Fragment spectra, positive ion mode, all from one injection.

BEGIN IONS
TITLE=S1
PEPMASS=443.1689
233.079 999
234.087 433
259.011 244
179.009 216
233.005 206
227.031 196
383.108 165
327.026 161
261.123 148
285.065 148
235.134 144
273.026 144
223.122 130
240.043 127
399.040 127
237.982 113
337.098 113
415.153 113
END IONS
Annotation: Tentative composition C22H28NaO8+. This scan alone may not settle the call. (p = 0.76). It comes off at 101 s.
Peak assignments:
383.108: C19H20NaO7+ loss of C3H8O
261.123: C17H18NaO+ loss of C5H10O7
235.134: C14H19O3+
233.005: C9H6NaO6+
227.031: C11H8NaO4+

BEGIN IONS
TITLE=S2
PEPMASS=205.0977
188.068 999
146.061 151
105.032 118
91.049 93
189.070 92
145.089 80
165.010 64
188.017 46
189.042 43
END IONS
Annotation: The ion is C11H13N2O2+. It comes off at 72 s.

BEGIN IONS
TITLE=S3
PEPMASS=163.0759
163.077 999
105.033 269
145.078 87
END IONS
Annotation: The ion is C10H11O2+. This scan alone may not settle the call. (p = 0.96). It comes off at 87 s.
Candidates, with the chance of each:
Allyl benzoate, C=CCOC(=O)c1ccccc1 as [M+H]+, p=0.34
Benzoylacetone, CC(=O)CC(=O)c1ccccc1 as [M+H]+, p=0.10
3-hydroxypropyl benzoate, O=C(OCCCO)c1ccccc1 as [M+H-H2O]+, p=0.05
none of these, p=0.51
Peak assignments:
163.077: C10H11O2+ precursor
105.033: C7H5O+ loss of C3H6O

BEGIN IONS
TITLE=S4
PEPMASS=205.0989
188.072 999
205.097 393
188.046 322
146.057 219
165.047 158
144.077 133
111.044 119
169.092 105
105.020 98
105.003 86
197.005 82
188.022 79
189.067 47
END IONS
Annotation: Tentatively Tryptophan, NC(Cc1c[nH]c2ccccc12)C(=O)O or a related isomer (C11H12N2O2, [M+H]+). This scan alone may not settle the call. (p = 0.69). It comes off at 71 s.
Candidates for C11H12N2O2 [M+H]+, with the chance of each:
Tryptophan, NC(Cc1c[nH]c2ccccc12)C(=O)O, p=0.41
none of these, p=0.59
Peak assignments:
205.097: C11H13N2O2+ precursor
189.067: C10H9N2O2+ loss of CH4
188.072: C11H10NO2+ loss of NH3
111.044: C6H7O2+ loss of C5H6N2

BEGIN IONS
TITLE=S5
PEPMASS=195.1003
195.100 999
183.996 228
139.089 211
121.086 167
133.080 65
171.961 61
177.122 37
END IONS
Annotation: Tentative composition C9H16NaO3+. This scan alone may not settle the call. It comes off at 76 s.

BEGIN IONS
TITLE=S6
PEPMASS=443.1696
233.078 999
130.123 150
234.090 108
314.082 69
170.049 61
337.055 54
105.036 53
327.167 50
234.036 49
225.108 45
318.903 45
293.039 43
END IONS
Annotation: The ion is C22H28NaO8+. This scan alone may not settle the call. (p = 0.93). It comes off at 65 s.
Peak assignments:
233.078: C11H14NaO4+
225.108: C10H18NaO4+

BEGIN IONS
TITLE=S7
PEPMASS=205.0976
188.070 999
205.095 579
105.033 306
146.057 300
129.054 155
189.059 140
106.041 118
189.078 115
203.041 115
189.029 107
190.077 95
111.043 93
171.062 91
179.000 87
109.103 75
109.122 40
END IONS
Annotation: C11H13N2O2+; most likely C11H12N2O2 as [M+H]+. No structure assigned. (p = 0.85). It comes off at 70 s.
Candidates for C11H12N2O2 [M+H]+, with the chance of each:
Tryptophan, NC(Cc1c[nH]c2ccccc12)C(=O)O, p=0.16
none of these, p=0.84
Peak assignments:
205.095: C11H13N2O2+ precursor
188.070: C11H10NO2+ loss of NH3
111.043: C6H7O2+ loss of C5H6N2
109.103: C8H13+ loss of C3N2O2
105.033: C7H5O+ loss of C4H8N2O

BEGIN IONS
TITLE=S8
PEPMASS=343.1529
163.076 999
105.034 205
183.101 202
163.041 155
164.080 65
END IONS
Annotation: [M+H]+ of C20H22O5; best candidate, uncertain: Di(propylene glycol) dibenzoate, CC(COCC(C)OC(=O)c1ccccc1)OC(=O)c1ccccc1. This scan alone may not settle the call. (p = 0.54). It comes off at 91 s.
Candidates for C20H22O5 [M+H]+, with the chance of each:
Di(propylene glycol) dibenzoate, CC(COCC(C)OC(=O)c1ccccc1)OC(=O)c1ccccc1, p=0.54
2-(2-benzoyloxypropoxy)propyl benzoate, CC(COC(=O)c1ccccc1)OCC(C)OC(=O)c1ccccc1, p=0.18
3-(3-benzoyloxypropoxy)propyl benzoate, O=C(OCCCOCCCOC(=O)c1ccccc1)c1ccccc1, p=0.06
2-(1-benzoyloxypropan-2-yloxy)propyl benzoate, CC(COC(=O)c1ccccc1)OC(C)COC(=O)c1ccccc1, p=0.06
none of these, p=0.16
Peak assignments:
183.101: C10H15O3+ loss of C10H8O2
163.076: C10H11O2+ loss of C10H12O3
163.041: C9H7O3+ loss of C11H16O2
105.034: C7H5O+

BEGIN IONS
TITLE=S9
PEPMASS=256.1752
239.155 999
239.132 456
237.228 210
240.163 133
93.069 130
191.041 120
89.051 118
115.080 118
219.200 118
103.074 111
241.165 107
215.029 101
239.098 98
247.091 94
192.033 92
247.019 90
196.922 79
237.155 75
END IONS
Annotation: The ion is C10H26NO6+. This scan alone may not settle the call. Much of the strong signal is not assigned to this ion. It comes off at 103 s.

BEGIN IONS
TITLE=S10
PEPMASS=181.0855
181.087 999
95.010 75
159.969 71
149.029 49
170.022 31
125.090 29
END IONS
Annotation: Tentative composition C10H13O3+. This scan alone may not settle the call. It comes off at 108 s.

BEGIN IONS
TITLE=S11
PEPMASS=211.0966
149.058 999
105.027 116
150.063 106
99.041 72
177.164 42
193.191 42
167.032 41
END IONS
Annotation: The ion is C11H15O4+. This scan alone may not settle the call. Much of the strong signal is not assigned to this ion. It comes off at 83 s.

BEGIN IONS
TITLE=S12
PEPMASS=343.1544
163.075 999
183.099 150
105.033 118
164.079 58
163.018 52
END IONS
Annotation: [M+H]+ of C20H22O5; best candidate, uncertain: Di(propylene glycol) dibenzoate, CC(COCC(C)OC(=O)c1ccccc1)OC(=O)c1ccccc1. (p = 0.55). It comes off at 90 s.
Candidates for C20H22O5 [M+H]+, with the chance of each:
Di(propylene glycol) dibenzoate, CC(COCC(C)OC(=O)c1ccccc1)OC(=O)c1ccccc1, p=0.55
2-(2-benzoyloxypropoxy)propyl benzoate, CC(COC(=O)c1ccccc1)OCC(C)OC(=O)c1ccccc1, p=0.20
3-(3-benzoyloxypropoxy)propyl benzoate, O=C(OCCCOCCCOC(=O)c1ccccc1)c1ccccc1, p=0.06
2-(1-benzoyloxypropan-2-yloxy)propyl benzoate, CC(COC(=O)c1ccccc1)OC(C)COC(=O)c1ccccc1, p=0.06
none of these, p=0.13
Peak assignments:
163.075: C10H11O2+ loss of C10H12O3
105.033: C7H5O+

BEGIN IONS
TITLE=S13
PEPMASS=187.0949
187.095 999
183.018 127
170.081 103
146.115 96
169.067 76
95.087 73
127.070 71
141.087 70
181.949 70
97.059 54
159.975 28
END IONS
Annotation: Tentative composition C9H15O4+. This scan alone may not settle the call. It comes off at 68 s.

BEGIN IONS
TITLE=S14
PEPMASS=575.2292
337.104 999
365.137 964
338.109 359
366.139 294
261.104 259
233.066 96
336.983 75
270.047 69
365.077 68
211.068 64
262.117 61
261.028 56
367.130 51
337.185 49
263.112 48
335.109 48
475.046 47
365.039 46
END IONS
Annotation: Tentative composition C31H36NaO9+. This scan alone may not settle the call. (p = 0.66). It comes off at 94 s.
Peak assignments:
367.130: C23H20NaO3+
337.185: C15H29O8+
335.109: C15H20NaO7+

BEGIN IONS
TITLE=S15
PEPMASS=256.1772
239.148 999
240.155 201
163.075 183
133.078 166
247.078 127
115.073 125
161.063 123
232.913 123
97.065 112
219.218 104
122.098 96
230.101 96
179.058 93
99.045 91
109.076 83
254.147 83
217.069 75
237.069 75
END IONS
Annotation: Tentative composition C10H26NO6+. This scan alone may not settle the call. It comes off at 105 s.

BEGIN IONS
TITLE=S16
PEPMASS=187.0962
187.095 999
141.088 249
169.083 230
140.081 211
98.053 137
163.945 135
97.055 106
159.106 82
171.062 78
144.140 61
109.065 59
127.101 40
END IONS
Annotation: Tentative composition C9H15O4+. This scan alone may not settle the call. It comes off at 65 s.

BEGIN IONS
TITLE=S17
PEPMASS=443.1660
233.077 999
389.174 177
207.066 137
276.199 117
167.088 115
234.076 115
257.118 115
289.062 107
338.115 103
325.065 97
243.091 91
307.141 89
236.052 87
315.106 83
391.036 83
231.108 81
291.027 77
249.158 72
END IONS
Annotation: The ion is C22H28NaO8+. This scan alone may not settle the call. (p = 0.96). It comes off at 108 s.
Peak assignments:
307.141: C13H23O8+ loss of C9H5Na
257.118: C16H17O3+ loss of C6H11NaO5
233.077: C11H14NaO4+
207.066: C11H11O4+

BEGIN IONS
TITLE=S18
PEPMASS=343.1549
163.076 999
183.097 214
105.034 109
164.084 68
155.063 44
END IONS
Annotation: [M+H]+ of C20H22O5; best candidate, uncertain: Di(propylene glycol) dibenzoate, CC(COCC(C)OC(=O)c1ccccc1)OC(=O)c1ccccc1. (p = 0.55). It comes off at 87 s.
Candidates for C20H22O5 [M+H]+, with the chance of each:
Di(propylene glycol) dibenzoate, CC(COCC(C)OC(=O)c1ccccc1)OC(=O)c1ccccc1, p=0.55
2-(2-benzoyloxypropoxy)propyl benzoate, CC(COC(=O)c1ccccc1)OCC(C)OC(=O)c1ccccc1, p=0.20
3-(3-benzoyloxypropoxy)propyl benzoate, O=C(OCCCOCCCOC(=O)c1ccccc1)c1ccccc1, p=0.06
2-(1-benzoyloxypropan-2-yloxy)propyl benzoate, CC(COC(=O)c1ccccc1)OC(C)COC(=O)c1ccccc1, p=0.06
none of these, p=0.13
Peak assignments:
163.076: C10H11O2+ loss of C10H12O3
105.034: C7H5O+

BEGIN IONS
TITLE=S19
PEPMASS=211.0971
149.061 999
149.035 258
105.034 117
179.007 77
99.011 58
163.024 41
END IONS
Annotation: [M+H]+ of C11H14O4; best candidate, uncertain: 2-(2-Hydroxyethoxy)ethyl benzoate, O=C(OCCOCCO)c1ccccc1. This scan alone may not settle the call. (p = 0.60). It comes off at 87 s.
Candidates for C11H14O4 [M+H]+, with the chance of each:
2-(2-Hydroxyethoxy)ethyl benzoate, O=C(OCCOCCO)c1ccccc1, p=0.60
none of these, p=0.40
Peak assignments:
149.061: C9H9O2+ loss of C2H6O2
105.034: C7H5O+ loss of C4H10O3

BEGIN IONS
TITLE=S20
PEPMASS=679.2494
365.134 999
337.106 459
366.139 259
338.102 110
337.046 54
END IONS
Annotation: Tentative composition C35H35N8O5S+. This scan alone may not settle the call. (p = 0.56). It comes off at 94 s.
Candidates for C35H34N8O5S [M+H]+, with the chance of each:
[C-]#[N+]C(=Cc1cc2c(s1)-c1ccc(N(C)CCOC(=O)NCc3ccc(COc4nc(N)nc5nc[nH]c45)cc3)cc1C2(C)C)C(=O)OC, p=0.19
COC(=O)C(C#N)=Cc1cc2c(s1)-c1ccc(N(C)CCOC(=O)NCc3ccc(COc4nc(N)nc5nc[nH]c45)cc3)cc1C2(C)C, p=0.06
none of these, p=0.75

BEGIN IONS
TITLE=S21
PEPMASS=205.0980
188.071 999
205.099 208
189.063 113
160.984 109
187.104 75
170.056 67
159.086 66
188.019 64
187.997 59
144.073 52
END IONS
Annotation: C11H13N2O2+; most likely C11H12N2O2 as [M+H]+. No structure assigned. (p = 0.89). It comes off at 73 s.
Candidates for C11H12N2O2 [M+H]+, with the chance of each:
Tryptophan, NC(Cc1c[nH]c2ccccc12)C(=O)O, p=0.29
none of these, p=0.71
Peak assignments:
205.099: C11H13N2O2+ precursor
188.071: C11H10NO2+ loss of NH3

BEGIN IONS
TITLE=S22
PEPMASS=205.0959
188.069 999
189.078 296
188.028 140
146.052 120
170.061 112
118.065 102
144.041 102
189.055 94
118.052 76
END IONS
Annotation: Likely Tryptophan, NC(Cc1c[nH]c2ccccc12)C(=O)O (C11H12N2O2, [M+H]+). (p = 0.74). It comes off at 74 s.
Candidates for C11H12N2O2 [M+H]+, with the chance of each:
Tryptophan, NC(Cc1c[nH]c2ccccc12)C(=O)O, p=0.74
none of these, p=0.26
Peak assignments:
188.069: C11H10NO2+ loss of NH3
170.061: C11H8NO+ loss of H2O + NH3
118.065: C8H8N+ loss of C3H5NO2

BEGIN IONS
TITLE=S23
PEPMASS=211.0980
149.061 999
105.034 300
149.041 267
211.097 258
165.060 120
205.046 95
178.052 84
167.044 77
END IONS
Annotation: Likely 2-(2-Hydroxyethoxy)ethyl benzoate, O=C(OCCOCCO)c1ccccc1 (C11H14O4, [M+H]+). Likely class: Benzene and substituted derivatives. This scan alone may not settle the call. (p = 0.74). It comes off at 86 s.
Candidates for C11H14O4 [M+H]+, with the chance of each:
2-(2-Hydroxyethoxy)ethyl benzoate, O=C(OCCOCCO)c1ccccc1, p=0.74
none of these, p=0.26
Peak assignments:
211.097: C11H15O4+ precursor
149.061: C9H9O2+ loss of C2H6O2
105.034: C7H5O+ benzoyl

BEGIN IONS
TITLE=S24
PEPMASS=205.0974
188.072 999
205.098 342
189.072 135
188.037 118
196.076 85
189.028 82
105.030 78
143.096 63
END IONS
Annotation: Tentative composition C11H13N2O2+. (p = 0.52). It comes off at 78 s.
Candidates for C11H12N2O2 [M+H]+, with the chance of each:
4-hydroxy-2,3-dimethyl-1H-indole-5-carboxamide, Cc1[nH]c2ccc(C(N)=O)c(O)c2c1C, p=0.11
none of these, p=0.89
Peak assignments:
205.098: C11H13N2O2+ precursor
188.072: C11H10NO2+ loss of NH3

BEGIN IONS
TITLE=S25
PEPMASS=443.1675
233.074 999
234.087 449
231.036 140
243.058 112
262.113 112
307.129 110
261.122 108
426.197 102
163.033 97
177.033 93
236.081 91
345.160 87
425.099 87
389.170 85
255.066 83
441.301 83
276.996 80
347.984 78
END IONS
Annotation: The ion is C22H28NaO8+. This scan alone may not settle the call. Much of the strong signal is not assigned to this ion. It comes off at 69 s.

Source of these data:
Source: Homo sapiens
Mass spectrometer: maXis
Material: skin swab
Extract: 80% methanol
Method: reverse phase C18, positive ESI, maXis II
Clinical group: deceased
Treatment: decomposition of donor body outdoors
Data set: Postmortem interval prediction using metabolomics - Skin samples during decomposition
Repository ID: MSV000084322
